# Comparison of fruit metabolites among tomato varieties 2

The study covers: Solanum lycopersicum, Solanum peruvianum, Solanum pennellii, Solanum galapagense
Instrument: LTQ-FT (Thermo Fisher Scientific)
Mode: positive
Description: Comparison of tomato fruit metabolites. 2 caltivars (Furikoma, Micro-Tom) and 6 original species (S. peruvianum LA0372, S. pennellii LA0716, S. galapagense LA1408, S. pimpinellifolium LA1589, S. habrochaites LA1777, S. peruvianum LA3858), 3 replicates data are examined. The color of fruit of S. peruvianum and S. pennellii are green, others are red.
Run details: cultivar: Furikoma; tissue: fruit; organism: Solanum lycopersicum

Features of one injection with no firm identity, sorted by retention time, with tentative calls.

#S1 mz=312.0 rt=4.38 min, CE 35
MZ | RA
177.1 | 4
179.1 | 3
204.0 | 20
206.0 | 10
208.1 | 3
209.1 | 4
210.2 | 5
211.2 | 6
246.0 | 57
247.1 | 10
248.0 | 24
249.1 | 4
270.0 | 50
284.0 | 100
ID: Likely inorganic or metal-containing ion. A better scan would help confirm this. Estimated probability 0.78.

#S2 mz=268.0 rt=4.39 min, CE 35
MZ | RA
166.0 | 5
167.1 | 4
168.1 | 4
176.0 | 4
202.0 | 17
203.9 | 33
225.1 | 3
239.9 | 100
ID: Likely inorganic or metal-containing ion. Estimated probability 0.80.

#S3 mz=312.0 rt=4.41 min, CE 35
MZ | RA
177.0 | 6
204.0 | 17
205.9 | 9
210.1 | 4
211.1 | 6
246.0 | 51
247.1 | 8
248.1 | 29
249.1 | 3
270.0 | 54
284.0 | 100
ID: Likely inorganic or metal-containing ion. A better scan would help confirm this. Estimated probability 0.78.

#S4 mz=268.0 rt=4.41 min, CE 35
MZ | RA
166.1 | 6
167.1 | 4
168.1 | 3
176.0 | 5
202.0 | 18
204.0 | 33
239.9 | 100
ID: Likely inorganic or metal-containing ion. A better scan would help confirm this. Estimated probability 0.78.

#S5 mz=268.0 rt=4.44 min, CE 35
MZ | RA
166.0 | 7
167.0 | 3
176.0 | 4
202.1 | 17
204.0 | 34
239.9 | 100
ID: Likely inorganic or metal-containing ion. A better scan would help confirm this. Estimated probability 0.78.

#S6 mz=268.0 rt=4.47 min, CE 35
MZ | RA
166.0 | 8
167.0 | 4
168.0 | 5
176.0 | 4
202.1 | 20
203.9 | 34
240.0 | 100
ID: Likely inorganic or metal-containing ion. Estimated probability 0.80.

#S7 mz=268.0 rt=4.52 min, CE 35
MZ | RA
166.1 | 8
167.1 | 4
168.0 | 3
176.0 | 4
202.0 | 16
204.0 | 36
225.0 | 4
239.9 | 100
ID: Likely inorganic or metal-containing ion. A better scan would help confirm this. Estimated probability 0.78.

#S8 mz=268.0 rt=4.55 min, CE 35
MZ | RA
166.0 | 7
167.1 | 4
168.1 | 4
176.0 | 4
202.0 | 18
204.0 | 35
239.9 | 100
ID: Likely inorganic or metal-containing ion. A better scan would help confirm this. Estimated probability 0.78.

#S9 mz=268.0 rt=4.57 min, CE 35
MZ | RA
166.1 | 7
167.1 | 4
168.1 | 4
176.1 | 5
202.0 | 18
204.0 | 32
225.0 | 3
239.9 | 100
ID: Likely inorganic or metal-containing ion. A better scan would help confirm this. Estimated probability 0.78.

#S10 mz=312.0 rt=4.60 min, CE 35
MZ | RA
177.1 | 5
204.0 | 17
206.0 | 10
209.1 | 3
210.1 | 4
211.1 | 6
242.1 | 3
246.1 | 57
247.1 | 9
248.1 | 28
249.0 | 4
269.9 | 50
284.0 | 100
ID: Likely inorganic or metal-containing ion. A better scan would help confirm this. Estimated probability 0.78.

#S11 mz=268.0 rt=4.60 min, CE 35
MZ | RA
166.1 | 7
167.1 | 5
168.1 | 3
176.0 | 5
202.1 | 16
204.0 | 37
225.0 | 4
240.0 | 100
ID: Likely inorganic or metal-containing ion. A better scan would help confirm this. Estimated probability 0.78.

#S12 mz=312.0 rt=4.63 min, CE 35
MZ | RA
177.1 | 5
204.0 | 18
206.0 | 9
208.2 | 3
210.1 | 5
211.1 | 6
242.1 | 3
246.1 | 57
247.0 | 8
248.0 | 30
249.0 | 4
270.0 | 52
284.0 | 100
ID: Likely inorganic or metal-containing ion. A better scan would help confirm this. Estimated probability 0.78.

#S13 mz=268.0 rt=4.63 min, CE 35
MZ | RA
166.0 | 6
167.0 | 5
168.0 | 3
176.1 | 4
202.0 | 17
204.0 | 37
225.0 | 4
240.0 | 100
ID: Likely inorganic or metal-containing ion. Estimated probability 0.80.

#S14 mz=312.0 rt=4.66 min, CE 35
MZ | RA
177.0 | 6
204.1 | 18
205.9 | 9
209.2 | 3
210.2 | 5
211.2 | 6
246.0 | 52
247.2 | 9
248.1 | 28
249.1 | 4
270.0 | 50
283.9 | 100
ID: Likely inorganic or metal-containing ion. A better scan would help confirm this. Estimated probability 0.78.

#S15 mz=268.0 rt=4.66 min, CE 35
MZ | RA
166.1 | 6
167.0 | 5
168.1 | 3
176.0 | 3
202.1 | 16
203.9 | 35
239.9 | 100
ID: Likely inorganic or metal-containing ion. A better scan would help confirm this. Estimated probability 0.78.

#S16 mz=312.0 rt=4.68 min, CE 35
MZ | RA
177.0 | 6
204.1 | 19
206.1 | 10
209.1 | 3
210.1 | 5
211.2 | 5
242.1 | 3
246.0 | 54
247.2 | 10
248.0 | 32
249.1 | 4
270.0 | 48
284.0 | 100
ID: Likely inorganic or metal-containing ion. A better scan would help confirm this. Estimated probability 0.78.

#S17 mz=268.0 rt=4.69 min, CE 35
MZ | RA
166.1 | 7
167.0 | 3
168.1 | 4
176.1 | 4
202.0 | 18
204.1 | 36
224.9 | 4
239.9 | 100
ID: Likely inorganic or metal-containing ion. A better scan would help confirm this. Estimated probability 0.78.

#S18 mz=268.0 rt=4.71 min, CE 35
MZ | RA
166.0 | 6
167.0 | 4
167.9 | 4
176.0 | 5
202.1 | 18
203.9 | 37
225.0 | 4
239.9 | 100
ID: Likely inorganic or metal-containing ion. A better scan would help confirm this. Estimated probability 0.78.

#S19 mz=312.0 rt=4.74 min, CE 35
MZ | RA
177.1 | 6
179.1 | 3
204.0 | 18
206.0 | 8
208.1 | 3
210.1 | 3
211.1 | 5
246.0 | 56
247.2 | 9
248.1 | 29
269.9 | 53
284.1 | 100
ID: Likely inorganic or metal-containing ion. A better scan would help confirm this. Estimated probability 0.78.

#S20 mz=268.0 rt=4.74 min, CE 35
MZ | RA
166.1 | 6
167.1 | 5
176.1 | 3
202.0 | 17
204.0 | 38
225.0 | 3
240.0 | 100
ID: Likely inorganic or metal-containing ion. A better scan would help confirm this. Estimated probability 0.78.

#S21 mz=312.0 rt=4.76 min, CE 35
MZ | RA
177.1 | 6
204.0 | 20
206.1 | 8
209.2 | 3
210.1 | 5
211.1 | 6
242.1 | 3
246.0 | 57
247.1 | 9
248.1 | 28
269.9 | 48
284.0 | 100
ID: Likely inorganic or metal-containing ion. A better scan would help confirm this. Estimated probability 0.78.

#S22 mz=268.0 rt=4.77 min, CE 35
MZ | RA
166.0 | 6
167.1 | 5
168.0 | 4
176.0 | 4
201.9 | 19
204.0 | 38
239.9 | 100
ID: Likely inorganic or metal-containing ion. A better scan would help confirm this. Estimated probability 0.74.
